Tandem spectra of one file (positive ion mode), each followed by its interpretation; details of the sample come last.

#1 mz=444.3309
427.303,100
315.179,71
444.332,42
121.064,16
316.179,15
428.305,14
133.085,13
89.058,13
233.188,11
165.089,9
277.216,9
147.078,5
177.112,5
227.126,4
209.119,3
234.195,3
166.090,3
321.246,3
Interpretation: [M+NH4]+ of C24H42O6, probably CC(C)(C)CC(C)(C)c1ccc(OCCOCCOCCOCCOCCO)cc1. Likely class: Benzene and substituted derivatives. Eluted at 12.1 min.
Candidates for C24H42O6 [M+NH4]+, with the chance of each: CC(C)(C)CC(C)(C)c1ccc(OCCOCCOCCOCCOCCO)cc1, p=0.74; CCCCCC(C)(C)c1ccc(OCCOCCOCCOCCOCCO)cc1, p=0.05; not listed, p=0.21
Fragment ions: m/z 444.332 C24H46NO6+ (precursor); m/z 427.303 C24H43O6+ (NH3 lost); m/z 315.179 C16H27O6+ from *c1ccc(OCCOCCOCCOCCOCCO)cc1; m/z 233.188 C16H25O+ from *CCOc1ccc(C(C)(C)CC(C)(C)C)cc1; m/z 165.089 C10H13O2+; m/z 121.064 C8H9O+

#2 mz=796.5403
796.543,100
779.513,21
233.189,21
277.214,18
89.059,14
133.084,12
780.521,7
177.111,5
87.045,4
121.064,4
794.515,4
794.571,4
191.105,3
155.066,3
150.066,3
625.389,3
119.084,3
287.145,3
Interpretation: Tentatively Triton X-100.13, CC(C)(C)CC(C)(C)c1ccc(OCCOCCOCCOCCOCCOCCOCCOCCOCCOCCOCCOCCOCCO)cc1 or a related isomer (C40H74O14, [M+NH4]+). Eluted at 12.1 min.
Candidates for C40H74O14 [M+NH4]+, with the chance of each: Triton X-100.13, CC(C)(C)CC(C)(C)c1ccc(OCCOCCOCCOCCOCCOCCOCCOCCOCCOCCOCCOCCOCCO)cc1, p=0.48; CCCCCCCCc1ccc(OCCOCCOCCOCCOCCOCCOCCOCCOCCOCCOCCOCCOCCO)cc1, p=0.11; not listed, p=0.41
Fragment ions: m/z 796.543 C40H78NO14+ (precursor); m/z 779.513 C40H75O14+ (NH3 lost); m/z 287.145 C21H19O+; m/z 277.214 C18H29O2+; m/z 233.189 C16H25O+; m/z 191.105 C12H15O2+; m/z 177.111 C8H17O4+; m/z 133.084 C6H13O3+; m/z 121.064 C8H9O+; m/z 119.084 C9H11+; m/z 89.059 C4H9O2+; m/z 87.045 C4H7O2+

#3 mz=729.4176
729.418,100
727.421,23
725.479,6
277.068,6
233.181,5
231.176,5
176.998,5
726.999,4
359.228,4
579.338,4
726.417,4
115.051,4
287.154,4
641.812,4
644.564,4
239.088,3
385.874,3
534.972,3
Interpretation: Ion formula probably C36H66KO12+. Another ion of the same compound would help confirm this. Eluted at 12.1 min.

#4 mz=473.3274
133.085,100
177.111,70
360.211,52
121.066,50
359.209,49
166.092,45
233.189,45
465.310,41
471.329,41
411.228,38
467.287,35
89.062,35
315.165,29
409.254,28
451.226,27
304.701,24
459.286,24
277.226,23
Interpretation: Ion formula probably C29H45O5+. A better scan would help confirm this. Some main peaks are unassigned, so the spectrum may be mixed. Eluted at 12.1 min.

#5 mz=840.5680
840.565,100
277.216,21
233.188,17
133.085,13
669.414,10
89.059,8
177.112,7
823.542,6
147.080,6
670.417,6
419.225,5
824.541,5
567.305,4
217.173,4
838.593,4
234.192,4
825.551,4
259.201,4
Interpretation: Composition C42H82NO15+; not identified further. A better scan would help confirm this. Eluted at 12.2 min.
Fragment ions: m/z 840.565 C42H82NO15+ (precursor); m/z 824.541 C41H78NO15+ (CH4 lost); m/z 823.542 C42H79O15+ (NH3 lost); m/z 419.225 C20H35O9+; m/z 277.216 C18H29O2+; m/z 233.188 C16H25O+; m/z 177.112 C8H17O4+; m/z 147.080 C10H11O+; m/z 133.085 C6H13O3+; m/z 89.059 C4H9O2+

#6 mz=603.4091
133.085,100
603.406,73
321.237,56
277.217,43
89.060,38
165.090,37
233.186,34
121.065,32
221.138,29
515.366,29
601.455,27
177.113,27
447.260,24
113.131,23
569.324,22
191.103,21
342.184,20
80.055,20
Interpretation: Ion formula probably C32H59O10+. Eluted at 12.2 min.

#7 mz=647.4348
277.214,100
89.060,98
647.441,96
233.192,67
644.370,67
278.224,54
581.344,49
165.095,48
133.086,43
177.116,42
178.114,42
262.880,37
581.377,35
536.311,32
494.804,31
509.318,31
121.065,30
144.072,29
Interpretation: Ion formula probably C34H63O11+. A better scan would help confirm this. Eluted at 12.2 min.

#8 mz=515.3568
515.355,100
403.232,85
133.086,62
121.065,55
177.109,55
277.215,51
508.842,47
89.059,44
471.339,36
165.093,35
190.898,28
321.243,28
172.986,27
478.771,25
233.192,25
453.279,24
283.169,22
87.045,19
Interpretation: Ion formula probably C28H51O8+. Eluted at 12.3 min.

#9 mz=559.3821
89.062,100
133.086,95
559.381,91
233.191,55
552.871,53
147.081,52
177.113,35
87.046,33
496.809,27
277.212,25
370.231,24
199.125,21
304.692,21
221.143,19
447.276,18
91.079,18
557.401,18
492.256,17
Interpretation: Ion formula probably C30H55O9+. A better scan would help confirm this. Some main peaks are unassigned, so the spectrum may be mixed. Eluted at 12.3 min.

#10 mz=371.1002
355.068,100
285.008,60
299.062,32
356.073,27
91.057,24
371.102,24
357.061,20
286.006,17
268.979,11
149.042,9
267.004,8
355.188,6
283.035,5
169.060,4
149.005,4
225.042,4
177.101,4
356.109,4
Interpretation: Reads as siloxane background ion. Eluted at 12.4 min.

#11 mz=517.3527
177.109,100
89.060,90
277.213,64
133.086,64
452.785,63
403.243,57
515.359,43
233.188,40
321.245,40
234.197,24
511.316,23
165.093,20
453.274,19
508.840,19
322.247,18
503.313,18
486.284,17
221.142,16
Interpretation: Ion formula probably C31H49O6+. A better scan would help confirm this. Some main peaks are unassigned, so the spectrum may be mixed. Eluted at 12.4 min.

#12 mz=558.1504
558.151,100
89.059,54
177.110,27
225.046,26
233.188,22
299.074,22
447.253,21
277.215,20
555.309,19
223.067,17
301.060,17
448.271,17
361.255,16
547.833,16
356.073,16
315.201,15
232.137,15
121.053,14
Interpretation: Fragments with one fitting formula: 89.059 C4H9O2+. Eluted at 12.4 min.

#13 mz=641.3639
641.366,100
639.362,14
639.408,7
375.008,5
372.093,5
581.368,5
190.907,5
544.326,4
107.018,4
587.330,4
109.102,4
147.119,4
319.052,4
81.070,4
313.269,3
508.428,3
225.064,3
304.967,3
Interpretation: Composition C32H58KO10+; not identified further. Another ion of the same compound would help confirm this. Eluted at 12.4 min.

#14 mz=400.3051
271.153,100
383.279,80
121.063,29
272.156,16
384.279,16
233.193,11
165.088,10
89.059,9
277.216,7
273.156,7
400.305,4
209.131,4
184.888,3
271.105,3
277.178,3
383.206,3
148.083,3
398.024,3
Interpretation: [M+NH4]+ of C22H38O5; best candidate, uncertain: Triton X-45(n=4), CC(C)(C)CC(C)(C)c1ccc(OCCOCCOCCOCCO)cc1. Likely class: Benzene and substituted derivatives. Eluted at 12.4 min.
Candidates for C22H38O5 [M+NH4]+, with the chance of each: Triton X-45(n=4), CC(C)(C)CC(C)(C)c1ccc(OCCOCCOCCOCCO)cc1, p=0.66; CCCCCC(C)(C)c1ccc(OCCOCCOCCOCCO)cc1, p=0.03; not listed, p=0.31
Fragment ions: m/z 400.305 C22H42NO5+ (precursor); m/z 383.279 C22H39O5+ (NH3 lost); m/z 271.153 C14H23O5+; m/z 121.063 C8H9O+

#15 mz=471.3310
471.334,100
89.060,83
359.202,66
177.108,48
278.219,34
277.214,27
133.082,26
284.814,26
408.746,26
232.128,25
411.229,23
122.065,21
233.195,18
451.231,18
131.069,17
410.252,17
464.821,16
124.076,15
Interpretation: Ion formula probably C26H47O7+. A better scan would help confirm this. Some main peaks are unassigned, so the spectrum may be mixed. Eluted at 12.5 min.

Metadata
Organism: Citrus sinensis
Acquired on: maXis 4G
Sample: material: leaf; extract: ethanol (100%)
Title: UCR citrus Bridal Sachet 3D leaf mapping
